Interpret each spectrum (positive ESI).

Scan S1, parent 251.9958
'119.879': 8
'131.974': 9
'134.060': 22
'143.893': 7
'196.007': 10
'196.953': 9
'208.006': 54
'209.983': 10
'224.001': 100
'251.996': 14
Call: Mass differences fit CO to 224.001, CO2 to 208.006. No confident formula. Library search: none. RT = 41 s

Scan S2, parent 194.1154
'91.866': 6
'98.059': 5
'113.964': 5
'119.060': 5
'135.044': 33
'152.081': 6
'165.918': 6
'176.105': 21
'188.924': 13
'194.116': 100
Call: Ion formula C9H17NNaO2+; adduct and structure open. Another ion of the same compound would help confirm this. RT = 49 s

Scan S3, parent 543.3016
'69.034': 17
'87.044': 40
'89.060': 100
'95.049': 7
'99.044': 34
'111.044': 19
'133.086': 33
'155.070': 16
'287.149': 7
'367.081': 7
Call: Likely formula C24H46O13 ([M+H]+, ion C24H47O13+). RT = 150 s.
Annotated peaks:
- 69.034: C4H5O+
- 87.044: C4H7O2+
- 89.060: C4H9O2+
- 95.049: C6H7O+
- 99.044: C5H7O2+
- 111.044: C6H7O2+
- 133.086: C6H13O3+
- 155.070: C8H11O3+
- 287.149: C14H23O6+
Chance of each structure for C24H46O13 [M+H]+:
- 0.09 OCCOCCOCCOCCOCCOC1COC2C(OCCOCCOCCOCCO)COC12 (in silico)
- 0.04 O=C(O)CCCCC(=O)OCCOCCOCCOCCOCCOCCOCCOCCOCCO
- 0.87 something else

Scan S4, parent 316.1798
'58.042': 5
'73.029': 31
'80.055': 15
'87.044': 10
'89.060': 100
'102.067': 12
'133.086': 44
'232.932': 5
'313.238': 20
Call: Fragments with one fitting formula: 89.060 C4H9O2+, 87.044 C4H7O2+, 73.029 C3H5O2+. Commonly read as 89.060 (polyethylene glycol unit), though other structures fit. No confident formula. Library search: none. RT = 163 s

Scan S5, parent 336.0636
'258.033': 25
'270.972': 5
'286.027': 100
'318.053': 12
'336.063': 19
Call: [M+H]+ of C16H14ClNO5; a weak lead is COC(=O)c1c(C)nc(CO)c(C(=O)O)c1-c1ccccc1Cl or something close to it. RT = 175 s.
Annotated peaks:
- 258.033: C14H9ClNO2+ loss of C2H6O3
- 286.027: C15H9ClNO3+ loss of CH6O2
- 318.053: C16H13ClNO4+ loss of H2O
- 336.063: C16H15ClNO5+ (precursor)
Chance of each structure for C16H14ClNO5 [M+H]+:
- 0.41 COC(=O)c1c(C)nc(CO)c(C(=O)O)c1-c1ccccc1Cl
- 0.59 something else

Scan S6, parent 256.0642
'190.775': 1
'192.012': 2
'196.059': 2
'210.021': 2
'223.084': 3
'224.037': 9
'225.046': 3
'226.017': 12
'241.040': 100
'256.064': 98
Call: Formula candidates: C11H14NO4S+, score 0.89. The first would be C11H13NO4S as [M+H]+. Assuming C11H14NO4S+: main product ions: 226.017 C9H8NO4S+, 224.037 C10H10NO3S+. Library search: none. RT = 208 s

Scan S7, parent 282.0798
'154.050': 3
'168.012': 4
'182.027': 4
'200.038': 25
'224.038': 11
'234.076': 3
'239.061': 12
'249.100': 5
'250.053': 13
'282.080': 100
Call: Mass differences fit CH4O to 250.053, CH4S to 234.076. Formula candidates: C13H16NO4S+, score 0.87. The first would be C13H15NO4S as [M+H]+. Assuming C13H16NO4S+: assigned ions: 250.053 C12H12NO3S+, 234.076 C12H12NO4+, 224.038 C10H10NO3S+, 200.038 C8H10NO3S+, 182.027 C8H8NO2S+, 168.012 C7H6NO2S+, 154.050 C7H8NO3+. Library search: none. RT = 211 s

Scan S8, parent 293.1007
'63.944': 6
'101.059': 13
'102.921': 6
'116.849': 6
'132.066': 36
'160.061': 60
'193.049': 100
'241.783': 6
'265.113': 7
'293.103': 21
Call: Ion formula probably C10H17N2O8+. RT = 221 s.
Annotated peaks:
- 101.059: C5H9O2+
- 132.066: C5H10NO3+
- 160.061: C6H10NO4+

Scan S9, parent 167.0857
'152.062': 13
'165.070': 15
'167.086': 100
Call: Ion formula C13H11+; adduct and structure open. RT = 246 s

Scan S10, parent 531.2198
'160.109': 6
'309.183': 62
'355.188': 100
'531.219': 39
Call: Ion formula probably C26H36NaO10+. RT = 259 s.
Annotated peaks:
- 309.183: C19H26NaO2+
- 355.188: C20H28NaO4+
- 531.219: C26H36NaO10+ (precursor)

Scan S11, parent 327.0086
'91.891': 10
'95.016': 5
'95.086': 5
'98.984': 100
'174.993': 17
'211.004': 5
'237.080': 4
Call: Ion formula probably C9H19Cl3O4P+. Class: Organic phosphoric acids and derivatives. RT = 263 s.
Annotated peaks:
- 95.086: C7H11+

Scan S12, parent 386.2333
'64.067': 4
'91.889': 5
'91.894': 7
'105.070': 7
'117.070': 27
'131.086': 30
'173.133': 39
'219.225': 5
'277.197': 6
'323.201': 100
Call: [M+NH4]+ of C23H28O4; best candidate, uncertain: CC(C(=O)O)c1ccc(CCCCCc2ccc(C(C)C(=O)O)cc2)cc1. RT = 291 s.
Annotated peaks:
- 105.070: C8H9+
- 117.070: C9H9+
- 131.086: C10H11+
- 173.133: C13H17+
- 323.201: C22H27O2+ loss of CH5NO2
Chance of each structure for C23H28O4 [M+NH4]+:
- 0.52 CC(C(=O)O)c1ccc(CCCCCc2ccc(C(C)C(=O)O)cc2)cc1
- 0.09 2-[4-[7-[4-(carboxymethyl)phenyl]heptyl]phenyl]acetic acid, O=C(O)Cc1ccc(CCCCCCCc2ccc(CC(=O)O)cc2)cc1
- 0.05 CC(C(=O)O)c1ccc(CC(C)(C)Cc2ccc(C(C)C(=O)O)cc2)cc1
- 0.34 something else

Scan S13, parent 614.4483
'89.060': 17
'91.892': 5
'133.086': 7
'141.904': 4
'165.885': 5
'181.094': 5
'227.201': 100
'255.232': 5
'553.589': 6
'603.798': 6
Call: [M+NH4]+ of C30H60O11; probably CCCCCCCCCCCC(=O)OCCOCCOCCOCCOCCOCCOCCOCCOCCO or a near isomer. Class: Fatty Acyls. RT = 329 s.
Annotated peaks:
- 89.060: C4H9O2+
- 133.086: C6H13O3+
- 227.201: C14H27O2+
- 255.232: C16H31O2+
Chance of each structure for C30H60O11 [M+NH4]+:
- 0.70 CCCCCCCCCCCC(=O)OCCOCCOCCOCCOCCOCCOCCOCCOCCO
- 0.30 something else

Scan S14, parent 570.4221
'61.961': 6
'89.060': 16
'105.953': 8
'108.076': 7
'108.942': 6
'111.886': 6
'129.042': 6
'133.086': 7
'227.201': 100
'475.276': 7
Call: [M+NH4]+ of C28H56O10; probably CCCCCCCCCCCC(=O)OCCOCCOCCOCCOCCOCCOCCOCCO or a near isomer. Class: Fatty Acyls. RT = 330 s.
Annotated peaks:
- 89.060: C4H9O2+
- 133.086: C6H13O3+
- 227.201: C14H27O2+
Chance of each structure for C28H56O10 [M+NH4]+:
- 0.73 CCCCCCCCCCCC(=O)OCCOCCOCCOCCOCCOCCOCCOCCO
- 0.27 something else

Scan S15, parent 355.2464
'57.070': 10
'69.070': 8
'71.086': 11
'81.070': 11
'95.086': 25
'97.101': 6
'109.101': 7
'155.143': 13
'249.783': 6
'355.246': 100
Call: Fragments with one fitting formula: 155.143 C10H19O+, 109.101 C8H13+, 97.101 C7H13+, 95.086 C7H11+, 81.070 C6H9+, 71.086 C5H11+, 69.070 C5H9+. No confident formula. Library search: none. RT = 331 s

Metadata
Source: Homo sapiens
Instrument: Q Exactive
Material: plasma
Clinical group: osteoarthritis
Title: 05122022 Osteoarthritis plasma
